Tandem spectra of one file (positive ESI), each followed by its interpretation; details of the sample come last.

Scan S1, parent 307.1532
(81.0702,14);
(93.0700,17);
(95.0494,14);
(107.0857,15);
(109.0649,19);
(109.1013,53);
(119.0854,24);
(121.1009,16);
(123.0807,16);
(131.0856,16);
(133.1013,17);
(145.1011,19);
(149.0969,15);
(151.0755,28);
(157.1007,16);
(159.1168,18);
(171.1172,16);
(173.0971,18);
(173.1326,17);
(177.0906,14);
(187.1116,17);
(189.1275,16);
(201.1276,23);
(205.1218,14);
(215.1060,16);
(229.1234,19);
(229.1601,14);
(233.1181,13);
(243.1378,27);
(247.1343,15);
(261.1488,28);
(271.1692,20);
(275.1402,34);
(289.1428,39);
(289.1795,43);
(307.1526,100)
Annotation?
By mass alone: 173.1326 C13H17+, 171.1172 C13H15+, 159.1168 C12H15+, 157.1007 C12H13+, 149.0969 C10H13O+, 145.1011 C11H13+, 133.1013 C10H13+, 131.0856 C10H11+, 123.0807 C8H11O+, 121.1009 C9H13+, 119.0854 C9H11+, 109.1013 C8H13+, 109.0649 C7H9O+, 107.0857 C8H11+, 95.0494 C6H7O+, 93.0700 C7H9+, 81.0702 C6H9+. Observed at 388 s.

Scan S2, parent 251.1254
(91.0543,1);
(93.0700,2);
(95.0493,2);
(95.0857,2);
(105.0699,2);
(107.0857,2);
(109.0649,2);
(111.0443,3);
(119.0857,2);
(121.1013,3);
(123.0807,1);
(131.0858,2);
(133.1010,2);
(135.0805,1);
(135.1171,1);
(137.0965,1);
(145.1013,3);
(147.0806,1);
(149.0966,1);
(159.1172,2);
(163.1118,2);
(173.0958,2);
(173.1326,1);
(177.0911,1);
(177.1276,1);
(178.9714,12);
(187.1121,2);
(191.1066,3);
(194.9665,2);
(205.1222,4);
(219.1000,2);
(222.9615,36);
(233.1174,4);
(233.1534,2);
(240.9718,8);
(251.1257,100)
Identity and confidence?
By mass alone: 121.1013 C9H13+, 111.0443 C6H7O2+, 109.0649 C7H9O+, 107.0857 C8H11+, 95.0857 C7H11+, 95.0493 C6H7O+, 93.0700 C7H9+. Observed at 387 s.

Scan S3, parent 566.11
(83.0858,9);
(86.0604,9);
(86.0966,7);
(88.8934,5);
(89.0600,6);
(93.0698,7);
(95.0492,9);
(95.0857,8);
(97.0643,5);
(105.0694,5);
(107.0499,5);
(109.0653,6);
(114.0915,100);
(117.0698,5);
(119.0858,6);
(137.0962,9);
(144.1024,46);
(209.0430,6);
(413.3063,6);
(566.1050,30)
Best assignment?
By mass alone: 144.1024 C7H14NO2+, 137.0962 C9H13O+, 119.0858 C9H11+, 114.0915 C6H12NO+, 109.0653 C7H9O+, 107.0499 C7H7O+, 95.0857 C7H11+, 95.0492 C6H7O+, 93.0698 C7H9+, 89.0600 C4H9O2+, 86.0966 C5H12N+, 86.0604 C4H8NO+, 83.0858 C6H11+. Observed at 384 s.

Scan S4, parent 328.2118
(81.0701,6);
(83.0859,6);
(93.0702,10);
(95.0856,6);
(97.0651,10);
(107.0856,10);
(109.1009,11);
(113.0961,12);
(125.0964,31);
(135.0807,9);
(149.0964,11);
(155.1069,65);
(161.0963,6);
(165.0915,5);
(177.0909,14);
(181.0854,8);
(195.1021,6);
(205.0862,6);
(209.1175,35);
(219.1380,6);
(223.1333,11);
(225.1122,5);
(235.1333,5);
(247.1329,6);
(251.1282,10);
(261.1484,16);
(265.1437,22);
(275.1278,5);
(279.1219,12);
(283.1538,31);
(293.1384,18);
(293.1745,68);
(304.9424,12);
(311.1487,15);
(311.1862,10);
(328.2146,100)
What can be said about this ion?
By mass alone: 165.0915 C10H13O2+, 155.1069 C9H15O2+, 149.0964 C10H13O+, 135.0807 C9H11O+, 125.0964 C8H13O+, 113.0961 C7H13O+, 109.1009 C8H13+, 107.0856 C8H11+, 97.0651 C6H9O+, 95.0856 C7H11+, 93.0702 C7H9+, 83.0859 C6H11+, 81.0701 C6H9+. Observed at 394 s.

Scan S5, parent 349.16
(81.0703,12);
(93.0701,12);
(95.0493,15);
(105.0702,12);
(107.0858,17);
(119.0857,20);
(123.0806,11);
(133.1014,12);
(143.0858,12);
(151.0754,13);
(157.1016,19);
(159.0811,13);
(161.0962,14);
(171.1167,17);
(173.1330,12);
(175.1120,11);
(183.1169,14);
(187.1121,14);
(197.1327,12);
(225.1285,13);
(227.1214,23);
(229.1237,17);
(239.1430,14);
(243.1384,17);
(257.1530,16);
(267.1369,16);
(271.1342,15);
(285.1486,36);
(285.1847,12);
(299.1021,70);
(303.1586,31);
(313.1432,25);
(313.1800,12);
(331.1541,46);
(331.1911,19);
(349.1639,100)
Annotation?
Reads as calcium adduct ion (CaC14H31NO4S+). Confidence 0.56. Observed at 386 s.

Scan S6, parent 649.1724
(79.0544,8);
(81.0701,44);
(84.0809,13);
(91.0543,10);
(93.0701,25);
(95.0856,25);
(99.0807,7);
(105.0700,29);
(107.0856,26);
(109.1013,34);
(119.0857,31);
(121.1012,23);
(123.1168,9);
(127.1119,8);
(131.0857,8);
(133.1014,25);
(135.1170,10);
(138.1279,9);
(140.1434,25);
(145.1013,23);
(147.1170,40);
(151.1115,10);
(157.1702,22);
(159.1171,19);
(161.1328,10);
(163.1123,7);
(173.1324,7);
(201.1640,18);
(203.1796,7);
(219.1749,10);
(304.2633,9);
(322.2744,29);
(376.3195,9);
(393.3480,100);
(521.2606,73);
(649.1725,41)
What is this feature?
By mass alone: 173.1324 C13H17+, 163.1123 C11H15O+, 161.1328 C12H17+, 159.1171 C12H15+, 157.1702 C9H21N2+, 147.1170 C11H15+, 145.1013 C11H13+, 140.1434 C9H18N+, 138.1279 C9H16N+, 135.1170 C10H15+, 133.1014 C10H13+, 131.0857 C10H11+, 127.1119 C8H15O+, 123.1168 C9H15+, 121.1012 C9H13+, 119.0857 C9H11+, 109.1013 C8H13+, 107.0856 C8H11+, 105.0700 C8H9+, 99.0807 C6H11O+, 95.0856 C7H11+, 93.0701 C7H9+, 91.0543 C7H7+, 84.0809 C5H10N+, 81.0701 C6H9+, 79.0544 C6H7+. Observed at 397 s.

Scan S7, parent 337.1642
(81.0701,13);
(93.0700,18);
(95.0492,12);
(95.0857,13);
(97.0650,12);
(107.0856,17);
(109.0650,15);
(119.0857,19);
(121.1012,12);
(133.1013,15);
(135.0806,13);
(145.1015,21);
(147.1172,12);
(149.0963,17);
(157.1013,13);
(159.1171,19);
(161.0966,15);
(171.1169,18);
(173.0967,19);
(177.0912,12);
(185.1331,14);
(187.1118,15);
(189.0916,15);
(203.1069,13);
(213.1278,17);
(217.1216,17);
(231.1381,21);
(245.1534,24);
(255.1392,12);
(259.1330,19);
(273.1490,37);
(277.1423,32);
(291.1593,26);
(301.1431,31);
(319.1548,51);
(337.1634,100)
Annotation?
By mass alone: 171.1169 C13H15+, 159.1171 C12H15+, 157.1013 C12H13+, 149.0963 C10H13O+, 147.1172 C11H15+, 145.1015 C11H13+, 135.0806 C9H11O+, 133.1013 C10H13+, 121.1012 C9H13+, 119.0857 C9H11+, 109.0650 C7H9O+, 107.0856 C8H11+, 97.0650 C6H9O+, 95.0857 C7H11+, 95.0492 C6H7O+, 93.0700 C7H9+, 81.0701 C6H9+. Observed at 388 s.

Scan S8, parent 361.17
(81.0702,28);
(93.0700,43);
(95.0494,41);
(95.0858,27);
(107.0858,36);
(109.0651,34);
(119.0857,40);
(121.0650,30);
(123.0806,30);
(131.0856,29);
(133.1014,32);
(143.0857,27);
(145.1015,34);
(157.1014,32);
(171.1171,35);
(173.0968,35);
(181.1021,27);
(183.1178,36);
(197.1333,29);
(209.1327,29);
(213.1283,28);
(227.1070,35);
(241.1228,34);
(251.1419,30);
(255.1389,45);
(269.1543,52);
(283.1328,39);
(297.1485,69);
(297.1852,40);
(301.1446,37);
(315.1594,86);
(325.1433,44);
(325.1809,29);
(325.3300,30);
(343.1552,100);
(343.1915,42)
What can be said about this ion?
By mass alone: 171.1171 C13H15+, 157.1014 C12H13+, 145.1015 C11H13+, 143.0857 C11H11+, 133.1014 C10H13+, 131.0856 C10H11+, 123.0806 C8H11O+, 121.0650 C8H9O+, 119.0857 C9H11+, 109.0651 C7H9O+, 107.0858 C8H11+, 95.0858 C7H11+, 95.0494 C6H7O+, 93.0700 C7H9+, 81.0702 C6H9+. Observed at 389 s.

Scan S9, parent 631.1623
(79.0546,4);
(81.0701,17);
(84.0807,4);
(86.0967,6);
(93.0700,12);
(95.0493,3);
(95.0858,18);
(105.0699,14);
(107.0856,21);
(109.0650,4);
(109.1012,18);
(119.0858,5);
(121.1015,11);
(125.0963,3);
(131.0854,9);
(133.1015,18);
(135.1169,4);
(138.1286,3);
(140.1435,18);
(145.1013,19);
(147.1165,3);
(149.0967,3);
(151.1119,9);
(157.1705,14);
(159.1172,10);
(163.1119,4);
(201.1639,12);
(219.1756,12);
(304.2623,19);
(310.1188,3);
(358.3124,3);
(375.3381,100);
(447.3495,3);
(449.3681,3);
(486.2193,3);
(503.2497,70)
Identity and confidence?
By mass alone: 159.1172 C12H15+, 157.1705 C9H21N2+, 151.1119 C10H15O+, 145.1013 C11H13+, 140.1435 C9H18N+, 133.1015 C10H13+, 131.0854 C10H11+, 121.1015 C9H13+, 119.0858 C9H11+, 109.1012 C8H13+, 107.0856 C8H11+, 105.0699 C8H9+, 95.0858 C7H11+, 93.0700 C7H9+, 86.0967 C5H12N+, 81.0701 C6H9+. Observed at 391 s.

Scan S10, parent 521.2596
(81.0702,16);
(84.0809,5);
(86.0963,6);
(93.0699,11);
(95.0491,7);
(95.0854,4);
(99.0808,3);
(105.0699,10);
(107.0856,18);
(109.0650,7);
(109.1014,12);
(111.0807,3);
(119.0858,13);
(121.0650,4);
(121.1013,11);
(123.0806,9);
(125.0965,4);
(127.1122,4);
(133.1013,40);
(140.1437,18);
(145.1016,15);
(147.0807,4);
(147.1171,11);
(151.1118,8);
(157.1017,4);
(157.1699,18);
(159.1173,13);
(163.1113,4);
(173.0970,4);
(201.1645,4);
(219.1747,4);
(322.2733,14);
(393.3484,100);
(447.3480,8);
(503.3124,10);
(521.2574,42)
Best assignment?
By mass alone: 159.1173 C12H15+, 157.1699 C9H21N2+, 151.1118 C10H15O+, 147.1171 C11H15+, 145.1016 C11H13+, 140.1437 C9H18N+, 133.1013 C10H13+, 123.0806 C8H11O+, 121.1013 C9H13+, 119.0858 C9H11+, 109.1014 C8H13+, 109.0650 C7H9O+, 107.0856 C8H11+, 105.0699 C8H9+, 95.0491 C6H7O+, 93.0699 C7H9+, 86.0963 C5H12N+, 81.0702 C6H9+. Observed at 385 s.

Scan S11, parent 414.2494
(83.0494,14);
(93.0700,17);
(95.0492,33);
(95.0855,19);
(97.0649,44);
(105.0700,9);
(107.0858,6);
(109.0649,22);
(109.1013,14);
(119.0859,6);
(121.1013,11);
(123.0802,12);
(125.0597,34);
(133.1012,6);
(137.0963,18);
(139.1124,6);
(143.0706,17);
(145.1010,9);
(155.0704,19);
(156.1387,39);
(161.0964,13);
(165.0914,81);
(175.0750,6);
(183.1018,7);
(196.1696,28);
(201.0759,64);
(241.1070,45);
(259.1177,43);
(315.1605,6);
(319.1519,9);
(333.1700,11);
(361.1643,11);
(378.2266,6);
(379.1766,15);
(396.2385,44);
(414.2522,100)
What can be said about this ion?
By mass alone: 156.1387 C9H18NO+, 155.0704 C8H11O3+, 145.1010 C11H13+, 143.0706 C7H11O3+, 139.1124 C9H15O+, 137.0963 C9H13O+, 133.1012 C10H13+, 125.0597 C7H9O2+, 121.1013 C9H13+, 119.0859 C9H11+, 109.1013 C8H13+, 109.0649 C7H9O+, 107.0858 C8H11+, 105.0700 C8H9+, 97.0649 C6H9O+, 95.0855 C7H11+, 95.0492 C6H7O+, 93.0700 C7H9+, 83.0494 C5H7O+. Observed at 385 s.

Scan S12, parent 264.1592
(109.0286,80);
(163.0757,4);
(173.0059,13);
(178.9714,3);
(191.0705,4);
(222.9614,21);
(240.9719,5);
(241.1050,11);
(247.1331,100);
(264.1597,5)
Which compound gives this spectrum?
By mass alone: 109.0286 C6H5O2+. Observed at 396 s.

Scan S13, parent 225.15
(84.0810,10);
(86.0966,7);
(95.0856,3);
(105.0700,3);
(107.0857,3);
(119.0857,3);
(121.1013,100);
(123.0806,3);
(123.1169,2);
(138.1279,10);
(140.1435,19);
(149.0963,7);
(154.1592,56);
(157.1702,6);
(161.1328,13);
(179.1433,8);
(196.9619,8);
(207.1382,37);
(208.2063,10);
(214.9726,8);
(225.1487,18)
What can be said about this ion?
By mass alone: 161.1328 C12H17+, 149.0963 C10H13O+, 121.1013 C9H13+. Observed at 396 s.

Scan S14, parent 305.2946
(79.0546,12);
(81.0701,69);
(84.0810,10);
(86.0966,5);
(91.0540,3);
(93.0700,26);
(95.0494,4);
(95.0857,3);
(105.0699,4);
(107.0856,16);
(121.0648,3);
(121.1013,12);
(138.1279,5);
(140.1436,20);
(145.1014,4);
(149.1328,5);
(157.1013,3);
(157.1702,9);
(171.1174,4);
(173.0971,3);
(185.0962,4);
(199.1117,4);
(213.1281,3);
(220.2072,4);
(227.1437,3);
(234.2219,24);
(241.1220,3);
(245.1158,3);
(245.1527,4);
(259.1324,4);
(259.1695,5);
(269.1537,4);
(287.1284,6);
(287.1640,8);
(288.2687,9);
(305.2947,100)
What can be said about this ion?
By mass alone: 157.1702 C9H21N2+, 149.1328 C11H17+, 140.1436 C9H18N+, 138.1279 C9H16N+, 121.1013 C9H13+, 107.0856 C8H11+, 105.0699 C8H9+, 95.0494 C6H7O+, 93.0700 C7H9+, 86.0966 C5H12N+, 84.0810 C5H10N+, 81.0701 C6H9+, 79.0546 C6H7+. Observed at 390 s.

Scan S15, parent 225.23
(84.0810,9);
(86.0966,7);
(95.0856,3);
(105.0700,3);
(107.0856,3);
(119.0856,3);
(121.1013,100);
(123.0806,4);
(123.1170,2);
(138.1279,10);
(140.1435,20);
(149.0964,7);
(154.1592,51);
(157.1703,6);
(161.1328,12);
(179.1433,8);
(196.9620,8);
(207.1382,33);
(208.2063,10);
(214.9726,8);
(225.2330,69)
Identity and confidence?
No confident match or formula. Observed at 396 s.

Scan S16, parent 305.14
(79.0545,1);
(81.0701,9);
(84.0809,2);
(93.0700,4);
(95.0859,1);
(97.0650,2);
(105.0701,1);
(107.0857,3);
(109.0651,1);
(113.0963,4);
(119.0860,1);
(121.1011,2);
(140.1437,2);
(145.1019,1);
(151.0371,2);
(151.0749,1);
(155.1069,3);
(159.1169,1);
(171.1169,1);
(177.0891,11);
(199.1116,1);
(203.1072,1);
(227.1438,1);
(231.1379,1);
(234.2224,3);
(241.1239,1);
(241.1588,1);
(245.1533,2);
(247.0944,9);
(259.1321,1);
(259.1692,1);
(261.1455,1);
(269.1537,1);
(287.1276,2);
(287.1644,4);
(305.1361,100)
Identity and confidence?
By mass alone: 171.1169 C13H15+, 159.1169 C12H15+, 155.1069 C9H15O2+, 145.1019 C11H13+, 140.1437 C9H18N+, 121.1011 C9H13+, 119.0860 C9H11+, 113.0963 C7H13O+, 109.0651 C7H9O+, 107.0857 C8H11+, 105.0701 C8H9+, 97.0650 C6H9O+, 95.0859 C7H11+, 93.0700 C7H9+, 84.0809 C5H10N+, 81.0701 C6H9+, 79.0545 C6H7+. Possible markers: 84.0809 (lysine or pipecolate immonium). Observed at 392 s.

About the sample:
Organism listed for the study: Pseudonitzschia
Acquired on: Q-Exactive
Preparation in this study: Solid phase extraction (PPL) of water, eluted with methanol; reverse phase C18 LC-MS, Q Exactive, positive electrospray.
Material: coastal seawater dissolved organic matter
Setting: coastal seawater site
Extract: unfiltered
Study: Pseudonitzschia Metabolomes
Tags: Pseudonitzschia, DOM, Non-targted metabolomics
